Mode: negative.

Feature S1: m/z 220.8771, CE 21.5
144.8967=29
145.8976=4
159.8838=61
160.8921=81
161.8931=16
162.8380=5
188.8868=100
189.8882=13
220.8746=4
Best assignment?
Reads as inorganic or metal-containing ion. It comes off at 28.7 min.

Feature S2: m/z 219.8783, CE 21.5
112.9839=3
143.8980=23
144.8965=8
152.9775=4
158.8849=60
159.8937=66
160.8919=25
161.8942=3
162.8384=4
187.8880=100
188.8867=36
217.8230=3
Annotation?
Reads as inorganic or metal-containing ion. It comes off at 28.7 min.

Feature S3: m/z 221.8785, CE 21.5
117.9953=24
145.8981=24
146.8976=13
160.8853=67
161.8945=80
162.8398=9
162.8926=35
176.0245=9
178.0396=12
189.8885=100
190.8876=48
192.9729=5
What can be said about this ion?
Reads as inorganic or metal-containing ion. It comes off at 28.7 min.

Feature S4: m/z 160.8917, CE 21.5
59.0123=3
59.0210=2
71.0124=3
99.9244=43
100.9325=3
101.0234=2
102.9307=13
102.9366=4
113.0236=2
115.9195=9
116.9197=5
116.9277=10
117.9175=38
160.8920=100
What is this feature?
Reads as inorganic or metal-containing ion. The spectrum may be mixed. It comes off at 28.7 min.

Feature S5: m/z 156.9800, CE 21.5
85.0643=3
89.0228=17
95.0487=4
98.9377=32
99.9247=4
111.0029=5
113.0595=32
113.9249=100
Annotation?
Reads as inorganic or metal-containing ion. The spectrum may be mixed. It comes off at 28.7 min.

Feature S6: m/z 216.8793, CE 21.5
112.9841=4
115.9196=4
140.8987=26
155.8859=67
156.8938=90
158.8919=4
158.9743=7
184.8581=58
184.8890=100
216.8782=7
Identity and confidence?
Reads as inorganic or metal-containing ion. It comes off at 28.7 min.

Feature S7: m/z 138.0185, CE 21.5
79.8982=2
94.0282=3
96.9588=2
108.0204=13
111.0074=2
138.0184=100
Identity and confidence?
Reads as inorganic or metal-containing ion. A better scan would help confirm this. It comes off at 28.7 min.

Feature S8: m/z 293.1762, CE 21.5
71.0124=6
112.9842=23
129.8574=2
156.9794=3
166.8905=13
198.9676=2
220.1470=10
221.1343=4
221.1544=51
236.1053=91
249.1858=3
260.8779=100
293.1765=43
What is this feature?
Ion C17H25O4-, likely [M-H]- of C17H26O4; structure open. A better scan would help confirm this. It comes off at 28.7 min.
Annotated peaks: m/z 293.1765 precursor; m/z 236.1053 C13H16O4-•; m/z 221.1544 C14H21O2- loss of C3H4O2; m/z 220.1470 C14H20O2-•

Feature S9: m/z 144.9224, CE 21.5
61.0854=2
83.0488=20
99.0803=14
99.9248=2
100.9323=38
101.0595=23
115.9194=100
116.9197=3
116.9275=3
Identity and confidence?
Reads as inorganic or metal-containing ion. It comes off at 28.7 min.

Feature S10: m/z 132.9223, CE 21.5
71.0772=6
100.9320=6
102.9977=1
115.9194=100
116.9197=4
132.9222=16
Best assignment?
Reads as inorganic or metal-containing ion. A better scan would help confirm this. It comes off at 28.7 min.

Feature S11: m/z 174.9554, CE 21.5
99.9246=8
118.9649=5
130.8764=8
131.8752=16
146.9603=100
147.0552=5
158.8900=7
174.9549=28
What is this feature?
Reads as inorganic or metal-containing ion. The spectrum may be mixed. It comes off at 28.7 min.

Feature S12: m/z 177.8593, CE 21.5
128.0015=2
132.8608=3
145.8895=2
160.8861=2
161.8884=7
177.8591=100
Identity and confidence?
Reads as inorganic or metal-containing ion. It comes off at 28.8 min.

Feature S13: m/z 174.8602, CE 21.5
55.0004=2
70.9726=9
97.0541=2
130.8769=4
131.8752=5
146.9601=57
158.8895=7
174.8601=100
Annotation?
Reads as inorganic or metal-containing ion. The spectrum may be mixed. It comes off at 28.8 min.

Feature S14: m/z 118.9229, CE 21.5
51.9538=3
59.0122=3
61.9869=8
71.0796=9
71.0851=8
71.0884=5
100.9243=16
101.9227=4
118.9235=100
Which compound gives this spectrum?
Reads as inorganic or metal-containing ion. A better scan would help confirm this. The spectrum may be mixed. It comes off at 28.8 min.

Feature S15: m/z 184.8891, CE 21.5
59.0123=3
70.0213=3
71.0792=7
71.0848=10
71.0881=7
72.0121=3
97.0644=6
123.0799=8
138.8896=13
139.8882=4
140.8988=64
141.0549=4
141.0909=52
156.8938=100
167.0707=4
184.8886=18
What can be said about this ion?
Neutral losses: CO to 156.8938, CO2 to 140.8988. The spectrum may be mixed. It comes off at 28.8 min.

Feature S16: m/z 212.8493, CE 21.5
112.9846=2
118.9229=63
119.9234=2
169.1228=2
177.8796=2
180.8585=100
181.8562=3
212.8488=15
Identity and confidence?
Reads as inorganic or metal-containing ion. The spectrum may be mixed. It comes off at 28.8 min.

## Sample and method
Organism or sample type: Solanum lycopersicum
Mass spectrometer: Thermo Q Exactive Plus Orbitrap
Treatment: control (no waterlogging)
Material: roots
Strain: Moneymaker
Method: C30 reversed phase, negative mode
Extract: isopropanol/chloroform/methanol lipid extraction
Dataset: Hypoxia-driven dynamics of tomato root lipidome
